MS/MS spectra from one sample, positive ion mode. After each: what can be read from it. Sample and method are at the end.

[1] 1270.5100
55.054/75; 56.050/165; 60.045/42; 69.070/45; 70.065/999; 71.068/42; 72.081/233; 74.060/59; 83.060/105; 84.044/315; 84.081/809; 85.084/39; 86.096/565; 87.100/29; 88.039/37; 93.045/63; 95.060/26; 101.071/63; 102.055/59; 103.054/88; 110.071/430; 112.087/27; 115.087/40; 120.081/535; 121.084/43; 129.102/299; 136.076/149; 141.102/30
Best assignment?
Small ions: 136.076 C8H10NO+, 129.102 C6H13N2O+, 120.081 C8H10N+, 110.071 C5H8N3+, 103.054 C8H7+, 102.055 C4H8NO2+, 101.071 C4H9N2O+, 93.045 C5H5N2+, 86.096 C5H12N+, 84.081 C5H10N+, 84.044 C4H6NO+, 83.060 C4H7N2+, 74.060 C3H8NO+, 72.081 C4H10N+, 70.065 C4H8N+, 56.050 C3H6N+, 55.054 C4H7+. Eluted at 298 s.

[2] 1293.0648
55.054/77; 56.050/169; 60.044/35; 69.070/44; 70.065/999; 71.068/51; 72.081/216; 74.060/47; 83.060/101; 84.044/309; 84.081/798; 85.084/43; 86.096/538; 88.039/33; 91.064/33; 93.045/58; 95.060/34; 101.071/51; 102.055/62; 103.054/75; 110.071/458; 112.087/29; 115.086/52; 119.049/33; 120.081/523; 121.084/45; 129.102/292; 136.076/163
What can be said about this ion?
Small ions: 136.076 C8H10NO+, 129.102 C6H13N2O+, 120.081 C8H10N+, 115.086 C5H11N2O+, 110.071 C5H8N3+, 103.054 C8H7+, 102.055 C4H8NO2+, 101.071 C4H9N2O+, 93.045 C5H5N2+, 86.096 C5H12N+, 84.081 C5H10N+, 84.044 C4H6NO+, 83.060 C4H7N2+, 72.081 C4H10N+, 70.065 C4H8N+, 56.050 C3H6N+, 55.054 C4H7+. Eluted at 296 s.

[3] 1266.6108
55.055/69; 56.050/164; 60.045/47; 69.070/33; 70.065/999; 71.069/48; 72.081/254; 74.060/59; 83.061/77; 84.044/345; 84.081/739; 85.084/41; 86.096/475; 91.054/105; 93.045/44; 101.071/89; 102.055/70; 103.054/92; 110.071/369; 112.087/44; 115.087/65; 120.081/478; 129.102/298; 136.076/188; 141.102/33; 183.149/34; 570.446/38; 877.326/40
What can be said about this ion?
Small ions: 136.076 C8H10NO+, 129.102 C6H13N2O+, 120.081 C8H10N+, 110.071 C5H8N3+, 103.054 C8H7+, 102.055 C4H8NO2+, 101.071 C4H9N2O+, 91.054 C7H7+, 86.096 C5H12N+, 84.081 C5H10N+, 84.044 C4H6NO+, 83.061 C4H7N2+, 74.060 C3H8NO+, 72.081 C4H10N+, 70.065 C4H8N+, 56.050 C3H6N+, 55.055 C4H7+. Eluted at 294 s.

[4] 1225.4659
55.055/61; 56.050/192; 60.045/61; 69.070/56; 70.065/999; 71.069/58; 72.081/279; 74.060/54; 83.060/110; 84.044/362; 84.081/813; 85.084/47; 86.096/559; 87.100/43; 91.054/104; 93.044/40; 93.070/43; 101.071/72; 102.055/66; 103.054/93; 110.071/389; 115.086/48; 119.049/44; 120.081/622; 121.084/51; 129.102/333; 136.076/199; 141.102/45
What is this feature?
Small ions: 136.076 C8H10NO+, 129.102 C6H13N2O+, 120.081 C8H10N+, 110.071 C5H8N3+, 103.054 C8H7+, 102.055 C4H8NO2+, 101.071 C4H9N2O+, 91.054 C7H7+, 86.096 C5H12N+, 84.081 C5H10N+, 84.044 C4H6NO+, 83.060 C4H7N2+, 74.060 C3H8NO+, 72.081 C4H10N+, 70.065 C4H8N+, 69.070 C5H9+, 60.045 C2H6NO+, 56.050 C3H6N+, 55.055 C4H7+. Eluted at 298 s.

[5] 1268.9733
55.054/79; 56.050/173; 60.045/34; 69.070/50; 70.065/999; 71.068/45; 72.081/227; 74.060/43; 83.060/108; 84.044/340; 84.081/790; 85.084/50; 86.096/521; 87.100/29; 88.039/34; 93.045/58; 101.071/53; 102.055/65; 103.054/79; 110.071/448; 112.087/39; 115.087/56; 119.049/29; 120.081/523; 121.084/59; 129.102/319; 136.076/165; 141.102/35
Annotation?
Small ions: 136.076 C8H10NO+, 129.102 C6H13N2O+, 120.081 C8H10N+, 115.087 C5H11N2O+, 110.071 C5H8N3+, 103.054 C8H7+, 102.055 C4H8NO2+, 101.071 C4H9N2O+, 93.045 C5H5N2+, 86.096 C5H12N+, 84.081 C5H10N+, 84.044 C4H6NO+, 83.060 C4H7N2+, 72.081 C4H10N+, 70.065 C4H8N+, 56.050 C3H6N+, 55.054 C4H7+. Eluted at 295 s.

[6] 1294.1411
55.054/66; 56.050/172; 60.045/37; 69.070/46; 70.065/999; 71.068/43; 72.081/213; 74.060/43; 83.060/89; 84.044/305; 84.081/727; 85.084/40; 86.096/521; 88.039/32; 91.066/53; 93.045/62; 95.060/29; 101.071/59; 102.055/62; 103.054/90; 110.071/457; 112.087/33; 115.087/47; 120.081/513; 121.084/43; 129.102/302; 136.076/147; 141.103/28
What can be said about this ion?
Small ions: 136.076 C8H10NO+, 129.102 C6H13N2O+, 120.081 C8H10N+, 110.071 C5H8N3+, 103.054 C8H7+, 102.055 C4H8NO2+, 101.071 C4H9N2O+, 93.045 C5H5N2+, 86.096 C5H12N+, 84.081 C5H10N+, 84.044 C4H6NO+, 83.060 C4H7N2+, 72.081 C4H10N+, 70.065 C4H8N+, 56.050 C3H6N+, 55.054 C4H7+. Eluted at 298 s.

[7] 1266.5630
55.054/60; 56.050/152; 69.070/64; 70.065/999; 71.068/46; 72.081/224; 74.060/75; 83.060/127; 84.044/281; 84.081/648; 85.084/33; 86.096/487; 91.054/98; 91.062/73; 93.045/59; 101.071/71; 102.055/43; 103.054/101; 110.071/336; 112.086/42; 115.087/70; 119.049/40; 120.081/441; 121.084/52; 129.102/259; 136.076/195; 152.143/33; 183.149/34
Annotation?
Small ions: 136.076 C8H10NO+, 129.102 C6H13N2O+, 120.081 C8H10N+, 115.087 C5H11N2O+, 110.071 C5H8N3+, 103.054 C8H7+, 101.071 C4H9N2O+, 93.045 C5H5N2+, 91.054 C7H7+, 86.096 C5H12N+, 84.081 C5H10N+, 84.044 C4H6NO+, 83.060 C4H7N2+, 74.060 C3H8NO+, 72.081 C4H10N+, 70.065 C4H8N+, 69.070 C5H9+, 56.050 C3H6N+, 55.054 C4H7+. Eluted at 296 s.

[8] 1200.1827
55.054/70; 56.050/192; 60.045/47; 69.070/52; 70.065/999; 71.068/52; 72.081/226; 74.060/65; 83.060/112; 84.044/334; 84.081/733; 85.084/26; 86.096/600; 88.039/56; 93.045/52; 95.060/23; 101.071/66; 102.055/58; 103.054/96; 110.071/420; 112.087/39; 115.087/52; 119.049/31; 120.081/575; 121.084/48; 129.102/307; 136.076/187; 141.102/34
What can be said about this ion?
Small ions: 136.076 C8H10NO+, 129.102 C6H13N2O+, 120.081 C8H10N+, 115.087 C5H11N2O+, 110.071 C5H8N3+, 103.054 C8H7+, 102.055 C4H8NO2+, 101.071 C4H9N2O+, 93.045 C5H5N2+, 88.039 C3H6NO2+, 86.096 C5H12N+, 84.081 C5H10N+, 84.044 C4H6NO+, 83.060 C4H7N2+, 74.060 C3H8NO+, 72.081 C4H10N+, 70.065 C4H8N+, 69.070 C5H9+, 56.050 C3H6N+, 55.054 C4H7+. Eluted at 299 s.

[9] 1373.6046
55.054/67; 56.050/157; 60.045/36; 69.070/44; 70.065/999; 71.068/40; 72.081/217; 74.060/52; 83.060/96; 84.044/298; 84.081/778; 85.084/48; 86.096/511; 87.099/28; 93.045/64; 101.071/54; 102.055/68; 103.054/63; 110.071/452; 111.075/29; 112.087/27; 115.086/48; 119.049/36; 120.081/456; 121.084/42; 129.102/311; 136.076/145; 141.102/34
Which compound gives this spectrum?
Small ions: 136.076 C8H10NO+, 129.102 C6H13N2O+, 120.081 C8H10N+, 110.071 C5H8N3+, 103.054 C8H7+, 102.055 C4H8NO2+, 101.071 C4H9N2O+, 93.045 C5H5N2+, 86.096 C5H12N+, 84.081 C5H10N+, 84.044 C4H6NO+, 83.060 C4H7N2+, 74.060 C3H8NO+, 72.081 C4H10N+, 70.065 C4H8N+, 56.050 C3H6N+, 55.054 C4H7+. Eluted at 297 s.

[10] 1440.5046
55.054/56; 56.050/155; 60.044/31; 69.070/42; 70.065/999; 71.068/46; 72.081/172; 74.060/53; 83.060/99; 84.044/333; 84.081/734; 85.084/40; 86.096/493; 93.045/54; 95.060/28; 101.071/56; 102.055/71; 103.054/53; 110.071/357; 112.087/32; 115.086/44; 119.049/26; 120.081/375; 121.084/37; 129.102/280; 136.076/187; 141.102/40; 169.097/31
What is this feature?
Small ions: 136.076 C8H10NO+, 129.102 C6H13N2O+, 120.081 C8H10N+, 110.071 C5H8N3+, 103.054 C8H7+, 102.055 C4H8NO2+, 101.071 C4H9N2O+, 93.045 C5H5N2+, 86.096 C5H12N+, 84.081 C5H10N+, 84.044 C4H6NO+, 83.060 C4H7N2+, 74.060 C3H8NO+, 72.081 C4H10N+, 70.065 C4H8N+, 56.050 C3H6N+, 55.054 C4H7+. Eluted at 297 s.

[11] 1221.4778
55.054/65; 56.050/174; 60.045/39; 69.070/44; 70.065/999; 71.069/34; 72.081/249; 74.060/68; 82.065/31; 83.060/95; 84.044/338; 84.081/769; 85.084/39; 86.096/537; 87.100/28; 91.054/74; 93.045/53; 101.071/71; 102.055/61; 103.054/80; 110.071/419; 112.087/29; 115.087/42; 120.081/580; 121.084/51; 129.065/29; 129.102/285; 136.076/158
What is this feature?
Small ions: 136.076 C8H10NO+, 129.102 C6H13N2O+, 120.081 C8H10N+, 110.071 C5H8N3+, 103.054 C8H7+, 102.055 C4H8NO2+, 101.071 C4H9N2O+, 93.045 C5H5N2+, 91.054 C7H7+, 86.096 C5H12N+, 84.081 C5H10N+, 84.044 C4H6NO+, 83.060 C4H7N2+, 74.060 C3H8NO+, 72.081 C4H10N+, 70.065 C4H8N+, 56.050 C3H6N+, 55.054 C4H7+. Eluted at 298 s.

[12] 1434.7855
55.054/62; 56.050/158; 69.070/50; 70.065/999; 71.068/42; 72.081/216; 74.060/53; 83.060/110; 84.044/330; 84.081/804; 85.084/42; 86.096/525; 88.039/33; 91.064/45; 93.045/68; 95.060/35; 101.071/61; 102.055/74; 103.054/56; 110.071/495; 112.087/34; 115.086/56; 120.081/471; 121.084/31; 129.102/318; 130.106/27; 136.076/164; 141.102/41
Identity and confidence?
Small ions: 136.076 C8H10NO+, 129.102 C6H13N2O+, 120.081 C8H10N+, 115.086 C5H11N2O+, 110.071 C5H8N3+, 103.054 C8H7+, 102.055 C4H8NO2+, 101.071 C4H9N2O+, 93.045 C5H5N2+, 86.096 C5H12N+, 84.081 C5H10N+, 84.044 C4H6NO+, 83.060 C4H7N2+, 74.060 C3H8NO+, 72.081 C4H10N+, 70.065 C4H8N+, 56.050 C3H6N+, 55.054 C4H7+. Eluted at 293 s.

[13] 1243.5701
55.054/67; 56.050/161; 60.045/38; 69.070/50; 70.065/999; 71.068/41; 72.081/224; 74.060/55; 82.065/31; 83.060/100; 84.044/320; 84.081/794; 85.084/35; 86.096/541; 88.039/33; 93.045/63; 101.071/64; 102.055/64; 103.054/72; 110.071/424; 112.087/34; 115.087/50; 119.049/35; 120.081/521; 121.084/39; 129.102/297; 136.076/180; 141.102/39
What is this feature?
Small ions: 136.076 C8H10NO+, 129.102 C6H13N2O+, 120.081 C8H10N+, 110.071 C5H8N3+, 103.054 C8H7+, 102.055 C4H8NO2+, 101.071 C4H9N2O+, 93.045 C5H5N2+, 86.096 C5H12N+, 84.081 C5H10N+, 84.044 C4H6NO+, 83.060 C4H7N2+, 74.060 C3H8NO+, 72.081 C4H10N+, 70.065 C4H8N+, 69.070 C5H9+, 56.050 C3H6N+, 55.054 C4H7+. Eluted at 294 s.

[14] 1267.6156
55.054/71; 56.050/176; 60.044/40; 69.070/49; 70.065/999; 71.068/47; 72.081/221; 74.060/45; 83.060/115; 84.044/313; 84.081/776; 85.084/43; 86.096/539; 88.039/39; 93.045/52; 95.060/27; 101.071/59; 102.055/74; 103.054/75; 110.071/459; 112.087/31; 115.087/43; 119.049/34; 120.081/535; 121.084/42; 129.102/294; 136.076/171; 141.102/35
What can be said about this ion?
Small ions: 136.076 C8H10NO+, 129.102 C6H13N2O+, 120.081 C8H10N+, 110.071 C5H8N3+, 103.054 C8H7+, 102.055 C4H8NO2+, 101.071 C4H9N2O+, 93.045 C5H5N2+, 86.096 C5H12N+, 84.081 C5H10N+, 84.044 C4H6NO+, 83.060 C4H7N2+, 72.081 C4H10N+, 70.065 C4H8N+, 56.050 C3H6N+, 55.054 C4H7+. Eluted at 294 s.

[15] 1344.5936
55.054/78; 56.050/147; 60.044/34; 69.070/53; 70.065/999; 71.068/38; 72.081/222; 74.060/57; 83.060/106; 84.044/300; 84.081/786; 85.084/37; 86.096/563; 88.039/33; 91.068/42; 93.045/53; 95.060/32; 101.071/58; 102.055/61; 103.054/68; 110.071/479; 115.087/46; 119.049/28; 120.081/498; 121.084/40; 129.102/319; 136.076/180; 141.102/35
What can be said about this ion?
Small ions: 136.076 C8H10NO+, 129.102 C6H13N2O+, 120.081 C8H10N+, 110.071 C5H8N3+, 103.054 C8H7+, 102.055 C4H8NO2+, 101.071 C4H9N2O+, 93.045 C5H5N2+, 86.096 C5H12N+, 84.081 C5H10N+, 84.044 C4H6NO+, 83.060 C4H7N2+, 74.060 C3H8NO+, 72.081 C4H10N+, 70.065 C4H8N+, 69.070 C5H9+, 56.050 C3H6N+, 55.054 C4H7+. Eluted at 294 s.

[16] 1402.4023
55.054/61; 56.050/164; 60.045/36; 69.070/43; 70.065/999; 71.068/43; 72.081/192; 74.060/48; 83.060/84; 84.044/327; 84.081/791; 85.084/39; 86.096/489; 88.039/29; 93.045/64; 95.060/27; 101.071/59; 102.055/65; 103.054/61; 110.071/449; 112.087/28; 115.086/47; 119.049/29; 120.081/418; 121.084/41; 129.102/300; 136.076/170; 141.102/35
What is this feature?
Small ions: 136.076 C8H10NO+, 129.102 C6H13N2O+, 120.081 C8H10N+, 110.071 C5H8N3+, 103.054 C8H7+, 102.055 C4H8NO2+, 101.071 C4H9N2O+, 93.045 C5H5N2+, 86.096 C5H12N+, 84.081 C5H10N+, 84.044 C4H6NO+, 83.060 C4H7N2+, 72.081 C4H10N+, 70.065 C4H8N+, 56.050 C3H6N+, 55.054 C4H7+. Eluted at 296 s.

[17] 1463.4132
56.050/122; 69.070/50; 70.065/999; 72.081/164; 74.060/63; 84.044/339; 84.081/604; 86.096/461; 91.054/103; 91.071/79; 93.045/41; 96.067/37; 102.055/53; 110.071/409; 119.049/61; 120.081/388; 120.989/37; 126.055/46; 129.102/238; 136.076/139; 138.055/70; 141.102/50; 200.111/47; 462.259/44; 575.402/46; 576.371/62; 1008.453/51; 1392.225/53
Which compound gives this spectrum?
Small ions: 141.102 C7H13N2O+, 138.055 C7H8NO2+, 136.076 C8H10NO+, 129.102 C6H13N2O+, 120.081 C8H10N+, 110.071 C5H8N3+, 102.055 C4H8NO2+, 91.054 C7H7+, 86.096 C5H12N+, 84.081 C5H10N+, 84.044 C4H6NO+, 74.060 C3H8NO+, 72.081 C4H10N+, 70.065 C4H8N+, 56.050 C3H6N+. Eluted at 296 s.

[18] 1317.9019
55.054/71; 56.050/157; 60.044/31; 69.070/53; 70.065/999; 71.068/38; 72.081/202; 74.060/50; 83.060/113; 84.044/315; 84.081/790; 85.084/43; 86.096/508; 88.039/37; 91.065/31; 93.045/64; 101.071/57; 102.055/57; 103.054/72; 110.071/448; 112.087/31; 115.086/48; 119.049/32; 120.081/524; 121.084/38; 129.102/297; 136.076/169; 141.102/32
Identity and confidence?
Small ions: 136.076 C8H10NO+, 129.102 C6H13N2O+, 120.081 C8H10N+, 110.071 C5H8N3+, 103.054 C8H7+, 102.055 C4H8NO2+, 101.071 C4H9N2O+, 93.045 C5H5N2+, 86.096 C5H12N+, 84.081 C5H10N+, 84.044 C4H6NO+, 83.060 C4H7N2+, 74.060 C3H8NO+, 72.081 C4H10N+, 70.065 C4H8N+, 69.070 C5H9+, 56.050 C3H6N+, 55.054 C4H7+. Eluted at 295 s.

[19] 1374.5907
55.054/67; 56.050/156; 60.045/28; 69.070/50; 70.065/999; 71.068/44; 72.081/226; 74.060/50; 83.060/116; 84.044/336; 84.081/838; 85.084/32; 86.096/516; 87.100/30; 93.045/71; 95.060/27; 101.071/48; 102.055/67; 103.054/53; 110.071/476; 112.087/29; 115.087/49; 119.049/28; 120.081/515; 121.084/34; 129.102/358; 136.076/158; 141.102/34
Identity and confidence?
Small ions: 136.076 C8H10NO+, 129.102 C6H13N2O+, 120.081 C8H10N+, 110.071 C5H8N3+, 103.054 C8H7+, 102.055 C4H8NO2+, 93.045 C5H5N2+, 86.096 C5H12N+, 84.081 C5H10N+, 84.044 C4H6NO+, 83.060 C4H7N2+, 74.060 C3H8NO+, 72.081 C4H10N+, 70.065 C4H8N+, 69.070 C5H9+, 56.050 C3H6N+, 55.054 C4H7+. Eluted at 298 s.

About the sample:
Organism: Mus musculus
MS platform: Q Exactive
Preparation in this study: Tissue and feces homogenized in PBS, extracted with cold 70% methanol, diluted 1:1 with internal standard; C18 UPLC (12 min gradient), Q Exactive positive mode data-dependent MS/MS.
Extract: 70% methanol
Material: blood serum
Study: BAAT knockout mouse metabolome
